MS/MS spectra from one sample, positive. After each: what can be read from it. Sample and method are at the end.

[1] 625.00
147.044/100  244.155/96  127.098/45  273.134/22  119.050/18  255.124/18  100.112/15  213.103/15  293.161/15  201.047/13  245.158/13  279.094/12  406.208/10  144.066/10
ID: Reads as inorganic or metal-containing ion. This scan alone may not settle the call. Confidence 0.78. Eluted at 0.5 min.

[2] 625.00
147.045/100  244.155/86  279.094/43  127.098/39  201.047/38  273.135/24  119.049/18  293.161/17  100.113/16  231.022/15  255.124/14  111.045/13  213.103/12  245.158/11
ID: Reads as inorganic or metal-containing ion. This scan alone may not settle the call. Confidence 0.78. Eluted at 0.6 min.

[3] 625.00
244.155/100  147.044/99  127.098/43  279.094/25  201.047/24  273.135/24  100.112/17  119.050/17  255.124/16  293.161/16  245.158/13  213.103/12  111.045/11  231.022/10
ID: Reads as inorganic or metal-containing ion. This scan alone may not settle the call. Confidence 0.78. Eluted at 0.5 min.

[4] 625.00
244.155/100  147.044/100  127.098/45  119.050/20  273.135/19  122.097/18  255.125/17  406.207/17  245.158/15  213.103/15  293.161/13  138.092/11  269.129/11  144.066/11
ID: Reads as inorganic or metal-containing ion. This scan alone may not settle the call. Confidence 0.78. Eluted at 0.5 min.

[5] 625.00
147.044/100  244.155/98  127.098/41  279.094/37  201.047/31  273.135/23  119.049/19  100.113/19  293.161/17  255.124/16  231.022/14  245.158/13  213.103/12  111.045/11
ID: Reads as inorganic or metal-containing ion. This scan alone may not settle the call. Confidence 0.78. Eluted at 0.6 min.

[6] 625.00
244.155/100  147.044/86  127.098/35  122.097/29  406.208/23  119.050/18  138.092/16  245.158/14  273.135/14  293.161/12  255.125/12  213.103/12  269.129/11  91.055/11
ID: Reads as inorganic or metal-containing ion. This scan alone may not settle the call. Confidence 0.78. Eluted at 0.5 min.

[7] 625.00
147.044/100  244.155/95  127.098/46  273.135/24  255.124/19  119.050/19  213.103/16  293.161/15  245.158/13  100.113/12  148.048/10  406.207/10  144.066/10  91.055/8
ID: Reads as inorganic or metal-containing ion. This scan alone may not settle the call. Confidence 0.78. Eluted at 0.5 min.

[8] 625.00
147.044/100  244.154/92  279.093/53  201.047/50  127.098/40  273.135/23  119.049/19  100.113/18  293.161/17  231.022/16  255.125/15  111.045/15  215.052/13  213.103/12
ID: Reads as inorganic or metal-containing ion. This scan alone may not settle the call. Confidence 0.78. Eluted at 0.6 min.

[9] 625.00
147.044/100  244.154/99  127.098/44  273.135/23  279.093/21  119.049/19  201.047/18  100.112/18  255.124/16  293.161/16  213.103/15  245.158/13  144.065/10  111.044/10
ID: Reads as inorganic or metal-containing ion. This scan alone may not settle the call. Confidence 0.78. Eluted at 0.5 min.

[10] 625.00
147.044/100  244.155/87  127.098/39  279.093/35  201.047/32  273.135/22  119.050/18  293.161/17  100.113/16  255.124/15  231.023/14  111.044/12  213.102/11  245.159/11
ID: Reads as inorganic or metal-containing ion. This scan alone may not settle the call. Confidence 0.78. Eluted at 0.6 min.

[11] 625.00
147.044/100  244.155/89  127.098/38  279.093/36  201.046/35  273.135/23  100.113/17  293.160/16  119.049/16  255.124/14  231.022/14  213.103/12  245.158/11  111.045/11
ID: Reads as inorganic or metal-containing ion. This scan alone may not settle the call. Confidence 0.78. Eluted at 0.6 min.

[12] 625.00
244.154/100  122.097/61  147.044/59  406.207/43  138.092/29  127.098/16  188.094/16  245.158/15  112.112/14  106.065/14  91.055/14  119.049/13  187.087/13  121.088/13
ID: Reads as inorganic or metal-containing ion. This scan alone may not settle the call. Confidence 0.78. Eluted at 0.5 min.

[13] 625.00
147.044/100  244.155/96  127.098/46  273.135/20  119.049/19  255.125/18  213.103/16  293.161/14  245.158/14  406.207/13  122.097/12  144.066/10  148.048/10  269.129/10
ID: Reads as inorganic or metal-containing ion. This scan alone may not settle the call. Confidence 0.78. Eluted at 0.5 min.

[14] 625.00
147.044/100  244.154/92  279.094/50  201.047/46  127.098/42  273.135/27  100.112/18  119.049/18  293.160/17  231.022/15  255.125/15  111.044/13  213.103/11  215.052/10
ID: Reads as inorganic or metal-containing ion. This scan alone may not settle the call. Confidence 0.78. Eluted at 0.6 min.

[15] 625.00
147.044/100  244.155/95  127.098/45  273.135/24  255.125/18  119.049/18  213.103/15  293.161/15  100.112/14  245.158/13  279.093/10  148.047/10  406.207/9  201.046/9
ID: Reads as inorganic or metal-containing ion. This scan alone may not settle the call. Confidence 0.78. Eluted at 0.5 min.

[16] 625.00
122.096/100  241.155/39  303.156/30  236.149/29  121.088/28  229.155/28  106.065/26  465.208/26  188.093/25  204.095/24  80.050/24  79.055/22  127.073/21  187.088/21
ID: Reads as inorganic or metal-containing ion. This scan alone may not settle the call. Confidence 0.78. Eluted at 0.5 min.

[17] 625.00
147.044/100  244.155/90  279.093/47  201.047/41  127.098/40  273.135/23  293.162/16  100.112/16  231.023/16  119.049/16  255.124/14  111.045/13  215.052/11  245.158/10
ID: Reads as inorganic or metal-containing ion. This scan alone may not settle the call. Confidence 0.78. Eluted at 0.6 min.

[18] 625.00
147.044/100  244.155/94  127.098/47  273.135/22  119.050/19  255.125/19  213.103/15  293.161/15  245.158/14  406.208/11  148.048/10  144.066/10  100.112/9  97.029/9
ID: Reads as inorganic or metal-containing ion. This scan alone may not settle the call. Confidence 0.78. Eluted at 0.5 min.

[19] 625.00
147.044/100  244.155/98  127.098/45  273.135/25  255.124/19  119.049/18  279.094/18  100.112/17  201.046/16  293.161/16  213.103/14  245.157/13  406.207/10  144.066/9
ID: Reads as inorganic or metal-containing ion. This scan alone may not settle the call. Confidence 0.78. Eluted at 0.5 min.

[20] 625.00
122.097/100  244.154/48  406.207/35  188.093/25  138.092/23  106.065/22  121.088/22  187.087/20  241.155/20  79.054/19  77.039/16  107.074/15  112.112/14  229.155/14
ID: Reads as inorganic or metal-containing ion. This scan alone may not settle the call. Confidence 0.78. Eluted at 0.5 min.

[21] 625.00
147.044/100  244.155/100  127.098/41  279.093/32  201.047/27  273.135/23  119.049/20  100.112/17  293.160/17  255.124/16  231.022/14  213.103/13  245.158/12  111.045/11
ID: Reads as inorganic or metal-containing ion. This scan alone may not settle the call. Confidence 0.78. Eluted at 0.6 min.

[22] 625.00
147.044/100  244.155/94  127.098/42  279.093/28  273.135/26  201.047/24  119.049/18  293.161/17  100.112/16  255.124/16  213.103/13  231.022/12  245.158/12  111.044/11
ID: Reads as inorganic or metal-containing ion. This scan alone may not settle the call. Confidence 0.78. Eluted at 0.5 min.

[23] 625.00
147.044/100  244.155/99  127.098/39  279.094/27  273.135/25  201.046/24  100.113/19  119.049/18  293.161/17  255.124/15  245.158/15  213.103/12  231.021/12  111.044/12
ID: Reads as inorganic or metal-containing ion. This scan alone may not settle the call. Confidence 0.78. Eluted at 0.5 min.

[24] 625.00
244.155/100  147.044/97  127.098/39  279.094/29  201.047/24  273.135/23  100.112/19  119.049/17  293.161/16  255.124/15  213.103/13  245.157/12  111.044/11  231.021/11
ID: Reads as inorganic or metal-containing ion. This scan alone may not settle the call. Confidence 0.78. Eluted at 0.5 min.

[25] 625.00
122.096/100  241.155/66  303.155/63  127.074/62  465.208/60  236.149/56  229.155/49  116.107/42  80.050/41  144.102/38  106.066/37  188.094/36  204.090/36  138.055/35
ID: Reads as inorganic or metal-containing ion. This scan alone may not settle the call. Confidence 0.78. Eluted at 0.5 min.

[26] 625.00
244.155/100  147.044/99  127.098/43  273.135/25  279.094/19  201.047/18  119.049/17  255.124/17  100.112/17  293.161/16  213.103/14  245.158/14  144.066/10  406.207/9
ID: Reads as inorganic or metal-containing ion. This scan alone may not settle the call. Confidence 0.78. Eluted at 0.5 min.

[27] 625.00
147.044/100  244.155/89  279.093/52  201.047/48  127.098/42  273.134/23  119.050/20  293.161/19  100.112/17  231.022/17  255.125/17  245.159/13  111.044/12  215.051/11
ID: Reads as inorganic or metal-containing ion. This scan alone may not settle the call. Confidence 0.78. Eluted at 0.6 min.

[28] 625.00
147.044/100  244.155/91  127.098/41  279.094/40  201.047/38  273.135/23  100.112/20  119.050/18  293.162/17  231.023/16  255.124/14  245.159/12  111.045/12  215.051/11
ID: Reads as inorganic or metal-containing ion. This scan alone may not settle the call. Confidence 0.78. Eluted at 0.6 min.

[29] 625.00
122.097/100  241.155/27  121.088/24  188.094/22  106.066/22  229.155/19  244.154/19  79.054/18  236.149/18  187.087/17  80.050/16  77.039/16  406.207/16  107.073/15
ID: Reads as inorganic or metal-containing ion. This scan alone may not settle the call. Confidence 0.78. Eluted at 0.5 min.

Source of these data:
Source given for the study: cover crops
Preparation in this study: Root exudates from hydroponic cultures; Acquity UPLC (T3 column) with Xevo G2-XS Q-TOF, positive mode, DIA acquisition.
Material: root exudate
Setting: hydroponic
Method: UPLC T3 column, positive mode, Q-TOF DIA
Dataset: CoverCrop RootExudates LCMS/MS DIA
Accession: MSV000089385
